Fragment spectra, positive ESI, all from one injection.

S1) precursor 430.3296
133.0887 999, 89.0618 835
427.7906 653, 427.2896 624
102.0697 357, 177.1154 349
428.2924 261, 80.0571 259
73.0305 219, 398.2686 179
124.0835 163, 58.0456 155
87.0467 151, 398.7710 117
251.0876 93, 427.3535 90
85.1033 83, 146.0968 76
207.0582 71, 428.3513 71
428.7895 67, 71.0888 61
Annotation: Low-mass fragments fit 146.0968 C10H12N+. No formula scored well. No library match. RT 520 s.

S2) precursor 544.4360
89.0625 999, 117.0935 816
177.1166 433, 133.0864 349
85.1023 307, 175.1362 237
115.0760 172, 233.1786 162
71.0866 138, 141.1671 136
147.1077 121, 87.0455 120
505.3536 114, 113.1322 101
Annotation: Low-mass fragments fit 115.0760 C6H11O2+, 113.1322 C8H17+, 71.0866 C5H11+. No formula scored well. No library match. RT 671 s.

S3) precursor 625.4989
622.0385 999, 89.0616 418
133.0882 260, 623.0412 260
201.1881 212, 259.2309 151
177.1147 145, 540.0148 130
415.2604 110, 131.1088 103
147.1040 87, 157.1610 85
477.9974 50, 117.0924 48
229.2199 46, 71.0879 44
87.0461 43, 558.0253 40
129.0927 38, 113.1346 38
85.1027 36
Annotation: Best ion formula, uncertain: C32H69N2O9+. This ion alone may not settle the call. Much of the strong signal is not assigned to this ion. RT 508 s.

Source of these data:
Source given for the study: food metagenome
Acquired on: maXis
Extract: ethanol
Method: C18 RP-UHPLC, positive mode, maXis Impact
Study: GFOP - Food - Plate8 normalLQ
MassIVE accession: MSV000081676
